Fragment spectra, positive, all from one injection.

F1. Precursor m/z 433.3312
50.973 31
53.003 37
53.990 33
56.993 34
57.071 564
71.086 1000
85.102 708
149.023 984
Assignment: C27H45O4+; most likely C27H44O4 as [M+H]+. No structure assigned. Likely class: Benzene and substituted derivatives. (p = 0.92). Observed at 2304 s.
Chance of each structure for C27H44O4 [M+H]+: CC(C)CCCCCCCOC(=O)c1ccccc1C(=O)OCCCCCCC(C)C: 0.14; 2-O-decyl 1-O-nonyl benzene-1,2-dicarboxylate, CCCCCCCCCCOC(=O)c1ccccc1C(=O)OCCCCCCCCC: 0.09; none of these: 0.77
Annotated peaks: 57.071 C4H9+; 71.086 C5H11+; 85.102 C6H13+; 149.023 C8H5O3+

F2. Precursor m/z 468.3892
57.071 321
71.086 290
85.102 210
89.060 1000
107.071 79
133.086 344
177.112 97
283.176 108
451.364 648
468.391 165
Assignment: [M+NH4]+ of C24H50O7; a weak lead is Hexaethylene glycol monododecyl ether, CCCCCCCCCCCCOCCOCCOCCOCCOCCOCCO or something close to it. Likely class: Organooxygen compounds. (p = 0.66). Observed at 2307 s.
Chance of each structure for C24H50O7 [M+NH4]+: Hexaethylene glycol monododecyl ether, CCCCCCCCCCCCOCCOCCOCCOCCOCCOCCO: 0.66; none of these: 0.34
Annotated peaks: 57.071 C4H9+; 71.086 C5H11+; 85.102 C6H13+; 107.071 C4H11O3+; 283.176 C12H27O7+; 451.364 C24H51O7+; 468.391 C24H54NO7+ precursor

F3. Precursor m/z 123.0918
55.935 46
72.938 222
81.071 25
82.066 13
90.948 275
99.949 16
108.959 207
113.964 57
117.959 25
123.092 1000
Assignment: Reads as inorganic or metal-containing ion. This scan alone may not settle the call. (p = 0.78). Observed at 2309 s.

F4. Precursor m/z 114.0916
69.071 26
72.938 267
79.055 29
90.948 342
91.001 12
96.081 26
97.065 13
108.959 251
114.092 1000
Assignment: Tentative composition C6H12NO+. Observed at 2313 s.

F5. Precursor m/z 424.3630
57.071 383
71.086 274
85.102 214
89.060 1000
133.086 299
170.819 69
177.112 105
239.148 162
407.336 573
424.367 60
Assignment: [M+NH4]+ of C22H46O6; probably Laureth-5, CCCCCCCCCCCCOCCOCCOCCOCCOCCO or a near isomer. (p = 0.75). Observed at 2314 s.
Chance of each structure for C22H46O6 [M+NH4]+: Laureth-5, CCCCCCCCCCCCOCCOCCOCCOCCOCCO: 0.75; none of these: 0.25
Annotated peaks: 57.071 C4H9+; 71.086 C5H11+; 85.102 C6H13+; 424.367 C22H50NO6+ precursor

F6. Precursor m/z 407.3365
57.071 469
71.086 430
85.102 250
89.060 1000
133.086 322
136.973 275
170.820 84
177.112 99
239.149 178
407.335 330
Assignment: [M+H]+ of C22H46O6; probably Laureth-5, CCCCCCCCCCCCOCCOCCOCCOCCOCCO or a near isomer. (p = 0.86). Observed at 2314 s.
Chance of each structure for C22H46O6 [M+H]+: Laureth-5, CCCCCCCCCCCCOCCOCCOCCOCCOCCO: 0.86; none of these: 0.14
Annotated peaks: 57.071 C4H9+; 71.086 C5H11+; 85.102 C6H13+; 407.335 C22H47O6+ precursor

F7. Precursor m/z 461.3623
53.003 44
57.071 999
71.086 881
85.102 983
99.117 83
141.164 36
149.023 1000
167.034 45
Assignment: [M+H]+ of C29H48O4; a weak lead is CC(C)CCCCCCCCOC(=O)c1ccccc1C(=O)OCCCCCCCC(C)C or something close to it. (p = 0.51). Observed at 2315 s.
Chance of each structure for C29H48O4 [M+H]+: CC(C)CCCCCCCCOC(=O)c1ccccc1C(=O)OCCCCCCCC(C)C: 0.16; 1-O-decyl 2-O-undecyl benzene-1,2-dicarboxylate, CCCCCCCCCCCOC(=O)c1ccccc1C(=O)OCCCCCCCCCC: 0.08; CC(C)CCCCCCCCCCOC(=O)c1ccccc1C(=O)OCCCCCC(C)C: 0.05; 1-O-decyl 2-O-(9-methyldecyl) benzene-1,2-dicarboxylate, CCCCCCCCCCOC(=O)c1ccccc1C(=O)OCCCCCCCCC(C)C: 0.04; 2-O-(8-methylnonyl) 1-O-undecyl benzene-1,2-dicarboxylate, CCCCCCCCCCCOC(=O)c1ccccc1C(=O)OCCCCCCCC(C)C: 0.03; none of these: 0.64
Annotated peaks: 53.003 C3HO+; 57.071 C4H9+; 71.086 C5H11+; 85.102 C6H13+; 99.117 C7H15+; 149.023 C8H5O3+; 167.034 C8H7O4+

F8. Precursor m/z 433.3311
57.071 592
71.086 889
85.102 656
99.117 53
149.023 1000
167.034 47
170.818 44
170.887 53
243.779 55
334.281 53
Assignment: C27H45O4+; most likely C27H44O4 as [M+H]+. No structure assigned. (p = 0.91). Observed at 2316 s.
Chance of each structure for C27H44O4 [M+H]+: CC(C)CCCCCCCOC(=O)c1ccccc1C(=O)OCCCCCCC(C)C: 0.14; 2-O-decyl 1-O-nonyl benzene-1,2-dicarboxylate, CCCCCCCCCCOC(=O)c1ccccc1C(=O)OCCCCCCCCC: 0.09; none of these: 0.77
Annotated peaks: 57.071 C4H9+; 71.086 C5H11+; 85.102 C6H13+; 99.117 C7H15+; 149.023 C8H5O3+; 167.034 C8H7O4+

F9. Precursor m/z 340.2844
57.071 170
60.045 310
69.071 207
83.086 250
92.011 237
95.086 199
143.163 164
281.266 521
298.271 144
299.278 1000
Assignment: Tentative composition C20H38NO3+. Much of the strong signal is not assigned to this ion. Observed at 2318 s.

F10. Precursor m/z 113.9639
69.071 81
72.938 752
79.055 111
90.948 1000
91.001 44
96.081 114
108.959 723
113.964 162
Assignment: Reads as iron adduct ion (FeC2H4NO+). (p = 0.97). Observed at 2319 s.

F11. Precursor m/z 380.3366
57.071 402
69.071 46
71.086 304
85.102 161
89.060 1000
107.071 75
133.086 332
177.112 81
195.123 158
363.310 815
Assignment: [M+NH4]+ of C20H42O5; probably 3,6,9,12-Tetraoxatetracosan-1-ol, CCCCCCCCCCCCOCCOCCOCCOCCO or a near isomer. (p = 0.77). Observed at 2323 s.
Chance of each structure for C20H42O5 [M+NH4]+: 3,6,9,12-Tetraoxatetracosan-1-ol, CCCCCCCCCCCCOCCOCCOCCOCCO: 0.77; 2-[2-[2-[2-(9-methylundecoxy)ethoxy]ethoxy]ethoxy]ethanol, CCC(C)CCCCCCCCOCCOCCOCCOCCO: 0.03; 2-[2-[2-[2-(10-methylundecoxy)ethoxy]ethoxy]ethoxy]ethanol, CC(C)CCCCCCCCCOCCOCCOCCOCCO: 0.03; none of these: 0.17
Annotated peaks: 57.071 C4H9+; 69.071 C5H9+; 71.086 C5H11+; 85.102 C6H13+; 107.071 C4H11O3+; 195.123 C8H19O5+

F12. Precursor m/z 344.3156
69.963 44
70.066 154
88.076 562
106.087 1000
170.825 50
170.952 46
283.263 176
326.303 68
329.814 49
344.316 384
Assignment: [M+H]+ of C20H41NO3; probably N,N-bis(2-hydroxyethyl)hexadecanamide, CCCCCCCCCCCCCCCC(=O)N(CCO)CCO or a near isomer. Likely class: Fatty Acyls. (p = 0.77). Observed at 2323 s.
Chance of each structure for C20H41NO3 [M+H]+: N,N-bis(2-hydroxyethyl)hexadecanamide, CCCCCCCCCCCCCCCC(=O)N(CCO)CCO: 0.77; none of these: 0.23
Annotated peaks: 70.066 C4H8N+; 88.076 C4H10NO+; 106.087 C4H12NO2+; 344.316 C20H42NO3+ precursor

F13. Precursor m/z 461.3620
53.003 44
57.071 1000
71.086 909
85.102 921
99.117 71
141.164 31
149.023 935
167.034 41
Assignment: [M+H]+ of C29H48O4; a weak lead is CC(C)CCCCCCCCOC(=O)c1ccccc1C(=O)OCCCCCCCC(C)C or something close to it. Likely class: Benzene and substituted derivatives. (p = 0.51). Observed at 2326 s.
Chance of each structure for C29H48O4 [M+H]+: CC(C)CCCCCCCCOC(=O)c1ccccc1C(=O)OCCCCCCCC(C)C: 0.16; 1-O-decyl 2-O-undecyl benzene-1,2-dicarboxylate, CCCCCCCCCCCOC(=O)c1ccccc1C(=O)OCCCCCCCCCC: 0.08; CC(C)CCCCCCCCCCOC(=O)c1ccccc1C(=O)OCCCCCC(C)C: 0.05; 1-O-decyl 2-O-(9-methyldecyl) benzene-1,2-dicarboxylate, CCCCCCCCCCOC(=O)c1ccccc1C(=O)OCCCCCCCCC(C)C: 0.04; 2-O-(8-methylnonyl) 1-O-undecyl benzene-1,2-dicarboxylate, CCCCCCCCCCCOC(=O)c1ccccc1C(=O)OCCCCCCCC(C)C: 0.03; none of these: 0.64
Annotated peaks: 53.003 C3HO+; 57.071 C4H9+; 71.086 C5H11+; 85.102 C6H13+; 99.117 C7H15+; 149.023 C8H5O3+; 167.034 C8H7O4+

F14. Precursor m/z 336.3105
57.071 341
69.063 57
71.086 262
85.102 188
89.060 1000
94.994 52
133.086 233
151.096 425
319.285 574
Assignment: [M+NH4]+ of C18H38O4; probably Triethylene Glycol Monododecyl Ether, CCCCCCCCCCCCOCCOCCOCCO or a near isomer. (p = 0.78). Observed at 2326 s.
Chance of each structure for C18H38O4 [M+NH4]+: Triethylene Glycol Monododecyl Ether, CCCCCCCCCCCCOCCOCCOCCO: 0.78; 2-[2-[2-(10-methylundecoxy)ethoxy]ethoxy]ethanol, CC(C)CCCCCCCCCOCCOCCOCCO: 0.03; none of these: 0.19
Annotated peaks: 57.071 C4H9+; 71.086 C5H11+; 85.102 C6H13+; 319.285 C18H39O4+

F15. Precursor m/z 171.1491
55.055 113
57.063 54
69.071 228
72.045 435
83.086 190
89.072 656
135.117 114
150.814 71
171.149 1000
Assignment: Tentatively 3-Cyclohexyl-1,1-dimethylurea, CN(C)C(=O)NC1CCCCC1 (C9H18N2O, [M+H]+). (p = 0.61). Observed at 2327 s.
Chance of each structure for C9H18N2O [M+H]+: 3-Cyclohexyl-1,1-dimethylurea, CN(C)C(=O)NC1CCCCC1: 0.61; none of these: 0.39
Annotated peaks: 55.055 C4H7+; 69.071 C5H9+; 72.045 C3H6NO+; 83.086 C6H11+; 89.072 C3H9N2O+; 171.149 C9H19N2O+ precursor

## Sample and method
Mass spectrometer: Q Exactive
Method: iterative inclusion list acquisition
Material: sewage sludge
Study: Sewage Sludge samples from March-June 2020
